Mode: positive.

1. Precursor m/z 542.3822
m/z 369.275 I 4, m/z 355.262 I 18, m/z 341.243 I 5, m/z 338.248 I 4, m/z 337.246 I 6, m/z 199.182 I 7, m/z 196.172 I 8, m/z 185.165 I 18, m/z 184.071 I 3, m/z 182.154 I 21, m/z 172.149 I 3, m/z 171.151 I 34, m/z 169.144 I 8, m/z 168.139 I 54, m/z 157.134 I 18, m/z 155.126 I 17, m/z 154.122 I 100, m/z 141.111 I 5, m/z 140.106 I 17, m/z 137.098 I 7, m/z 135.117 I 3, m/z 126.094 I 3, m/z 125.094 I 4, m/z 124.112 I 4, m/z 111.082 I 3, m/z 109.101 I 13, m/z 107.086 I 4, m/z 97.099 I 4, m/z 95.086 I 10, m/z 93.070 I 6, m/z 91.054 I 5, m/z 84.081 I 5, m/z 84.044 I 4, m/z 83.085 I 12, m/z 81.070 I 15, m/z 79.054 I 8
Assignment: By mass alone: 168.139 C10H18NO+, 157.134 C8H17N2O+, 109.101 C8H13+, 95.086 C7H11+, 93.070 C7H9+, 84.081 C5H10N+, 83.085 C6H11+, 81.070 C6H9+, 79.054 C6H7+. It comes off at 2.8 min.

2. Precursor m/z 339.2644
m/z 307.242 I 18, m/z 199.180 I 12 <C11H23N2O+>, m/z 185.167 I 16, m/z 185.139 I 19, m/z 182.156 I 12, m/z 171.149 I 46 <C9H19N2O+>, m/z 169.140 I 19, m/z 168.139 I 100 <C10H18NO+>, m/z 154.123 I 56 <C9H16NO+>, m/z 150.128 I 15 <C10H16N+>, m/z 145.099 I 16, m/z 143.084 I 15, m/z 140.107 I 15 <C8H14NO+>, m/z 137.098 I 15, m/z 135.113 I 12 <C5H15N2O2+>, m/z 134.097 I 12 <C9H12N+>, m/z 131.085 I 23 <C10H11+>, m/z 123.118 I 21, m/z 121.099 I 12, m/z 117.071 I 17 <C9H9+>, m/z 110.069 I 17, m/z 109.102 I 39 <C8H13+>, m/z 105.071 I 38, m/z 103.053 I 14, m/z 95.084 I 26, m/z 93.070 I 47 <C7H9+>, m/z 91.054 I 54 <C7H7+>, m/z 86.059 I 12, m/z 85.030 I 21, m/z 84.079 I 13, m/z 83.085 I 27 <C6H11+>, m/z 83.048 I 15, m/z 82.064 I 14, m/z 81.070 I 82 <C6H9+>, m/z 80.055 I 15, m/z 79.056 I 21
Assignment: Ion formula probably C19H35N2O3+. A better scan would help confirm this. (p = 0.75). It comes off at 2.9 min.

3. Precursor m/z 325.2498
m/z 325.248 I 8 <C18H33N2O3+ (precursor)>, m/z 291.199 I 8, m/z 290.209 I 7, m/z 273.191 I 6, m/z 250.179 I 18, m/z 182.154 I 6 <C11H20NO+>, m/z 171.148 I 37, m/z 170.093 I 6, m/z 156.013 I 10, m/z 154.123 I 100 <C9H16NO+>, m/z 147.119 I 8, m/z 143.084 I 6, m/z 142.060 I 21, m/z 140.110 I 10, m/z 136.114 I 6, m/z 135.081 I 6 <C9H11O+>, m/z 133.102 I 6 <C10H13+>, m/z 123.118 I 10 <C9H15+>, m/z 123.080 I 7 <C8H11O+>, m/z 121.103 I 11, m/z 119.086 I 14 <C9H11+>, m/z 117.069 I 7, m/z 110.061 I 16, m/z 109.102 I 11 <C8H13+>, m/z 108.045 I 21 <C6H6NO+>, m/z 107.084 I 10, m/z 106.077 I 6, m/z 105.070 I 12 <C8H9+>, m/z 95.085 I 20 <C7H11+>, m/z 93.071 I 18 <C7H9+>, m/z 92.050 I 26 <C6H6N+>, m/z 91.054 I 17 <C7H7+>, m/z 84.044 I 6 <C4H6NO+>, m/z 83.086 I 10 <C6H11+>, m/z 81.069 I 27 <C6H9+>, m/z 79.055 I 11 <C6H7+>
Assignment: Ion formula probably C18H33N2O3+. A better scan would help confirm this. (p = 0.76). It comes off at 2.8 min.

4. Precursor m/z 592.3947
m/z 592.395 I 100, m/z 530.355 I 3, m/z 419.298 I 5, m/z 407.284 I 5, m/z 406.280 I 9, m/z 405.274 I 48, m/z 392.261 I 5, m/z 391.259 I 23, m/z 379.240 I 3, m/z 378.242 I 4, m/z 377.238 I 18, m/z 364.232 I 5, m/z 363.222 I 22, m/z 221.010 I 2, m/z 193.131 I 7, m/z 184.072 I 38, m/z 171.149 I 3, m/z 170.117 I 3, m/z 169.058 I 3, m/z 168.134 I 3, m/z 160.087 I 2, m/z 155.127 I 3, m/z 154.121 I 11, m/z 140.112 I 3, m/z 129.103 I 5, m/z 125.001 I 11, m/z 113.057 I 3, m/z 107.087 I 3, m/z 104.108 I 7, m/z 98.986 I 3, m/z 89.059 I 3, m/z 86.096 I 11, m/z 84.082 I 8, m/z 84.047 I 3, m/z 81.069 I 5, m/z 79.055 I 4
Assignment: By mass alone: 160.087 C9H10N3+, 129.103 C6H13N2O+, 86.096 C5H12N+, 81.069 C6H9+. It comes off at 3.0 min.

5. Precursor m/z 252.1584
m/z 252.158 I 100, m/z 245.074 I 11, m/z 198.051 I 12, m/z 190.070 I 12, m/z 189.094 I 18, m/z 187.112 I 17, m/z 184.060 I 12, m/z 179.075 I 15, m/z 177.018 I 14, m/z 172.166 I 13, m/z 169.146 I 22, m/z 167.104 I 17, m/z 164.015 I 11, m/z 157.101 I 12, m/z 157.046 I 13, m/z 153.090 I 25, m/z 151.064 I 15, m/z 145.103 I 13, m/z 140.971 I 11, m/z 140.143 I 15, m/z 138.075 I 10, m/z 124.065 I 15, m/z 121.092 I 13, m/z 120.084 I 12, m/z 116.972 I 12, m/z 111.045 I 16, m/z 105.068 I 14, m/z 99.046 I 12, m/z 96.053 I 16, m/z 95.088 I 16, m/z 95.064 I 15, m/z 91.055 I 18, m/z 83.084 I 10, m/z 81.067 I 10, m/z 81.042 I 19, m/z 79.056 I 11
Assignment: The ion is C12H23NNaO3+. Another ion of the same compound would help confirm this. It comes off at 2.8 min.

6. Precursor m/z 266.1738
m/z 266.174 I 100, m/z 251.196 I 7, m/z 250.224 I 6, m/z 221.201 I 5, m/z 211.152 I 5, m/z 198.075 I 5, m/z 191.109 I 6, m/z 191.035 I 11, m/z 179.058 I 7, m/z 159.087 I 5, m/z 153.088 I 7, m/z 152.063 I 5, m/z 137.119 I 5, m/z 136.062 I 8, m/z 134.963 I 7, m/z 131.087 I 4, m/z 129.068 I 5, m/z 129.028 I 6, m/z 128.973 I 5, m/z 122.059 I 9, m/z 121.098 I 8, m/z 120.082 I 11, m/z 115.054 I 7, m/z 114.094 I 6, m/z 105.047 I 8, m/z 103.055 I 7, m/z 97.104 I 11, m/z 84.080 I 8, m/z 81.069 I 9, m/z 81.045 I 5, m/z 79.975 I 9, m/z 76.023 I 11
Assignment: The ion is C13H25NNaO3+. Another ion of the same compound would help confirm this. It comes off at 2.8 min.

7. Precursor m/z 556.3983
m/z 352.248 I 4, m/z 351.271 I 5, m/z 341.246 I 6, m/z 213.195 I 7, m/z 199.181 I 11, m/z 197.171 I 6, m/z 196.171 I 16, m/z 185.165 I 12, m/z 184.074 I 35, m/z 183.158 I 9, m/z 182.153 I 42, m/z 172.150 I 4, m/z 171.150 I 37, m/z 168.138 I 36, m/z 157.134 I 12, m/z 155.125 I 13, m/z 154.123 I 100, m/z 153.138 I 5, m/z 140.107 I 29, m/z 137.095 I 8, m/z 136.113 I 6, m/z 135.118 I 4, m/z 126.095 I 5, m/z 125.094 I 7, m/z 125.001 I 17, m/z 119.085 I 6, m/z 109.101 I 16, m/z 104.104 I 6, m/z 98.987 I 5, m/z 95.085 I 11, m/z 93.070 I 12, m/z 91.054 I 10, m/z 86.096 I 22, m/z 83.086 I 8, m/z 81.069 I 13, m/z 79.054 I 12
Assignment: By mass alone: 171.150 C9H19N2O+, 168.138 C10H18NO+, 157.134 C8H17N2O+, 154.123 C9H16NO+, 140.107 C8H14NO+, 95.085 C7H11+, 93.070 C7H9+, 91.054 C7H7+, 86.096 C5H12N+, 83.086 C6H11+, 79.054 C6H7+. It comes off at 2.9 min.

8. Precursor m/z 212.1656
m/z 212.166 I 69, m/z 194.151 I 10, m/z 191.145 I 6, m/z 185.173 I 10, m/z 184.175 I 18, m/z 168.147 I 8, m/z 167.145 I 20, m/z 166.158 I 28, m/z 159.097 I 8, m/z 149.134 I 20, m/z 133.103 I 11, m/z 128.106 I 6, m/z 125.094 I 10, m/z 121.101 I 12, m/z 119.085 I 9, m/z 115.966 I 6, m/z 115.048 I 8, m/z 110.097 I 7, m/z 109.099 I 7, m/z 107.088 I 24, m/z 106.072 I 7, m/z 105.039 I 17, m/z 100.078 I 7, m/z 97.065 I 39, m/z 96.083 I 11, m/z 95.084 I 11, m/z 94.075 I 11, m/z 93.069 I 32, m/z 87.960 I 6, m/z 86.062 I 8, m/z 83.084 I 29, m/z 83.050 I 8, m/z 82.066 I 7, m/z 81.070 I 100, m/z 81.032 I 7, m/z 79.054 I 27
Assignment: Formula candidates: C12H22NO2+ (score 0.44, explains 38%). Losses from the precursor: CH2O2 to 166.158, C3H9NO2 to 121.101. By mass alone: 121.101 C9H13+, 110.097 C7H12N+, 97.065 C6H9O+, 93.069 C7H9+, 83.050 C5H7O+, 81.070 C6H9+, 79.054 C6H7+. It comes off at 2.8 min.

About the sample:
Instrument: maXis
Method: aqueous extract
Run type: pooled QC
Title: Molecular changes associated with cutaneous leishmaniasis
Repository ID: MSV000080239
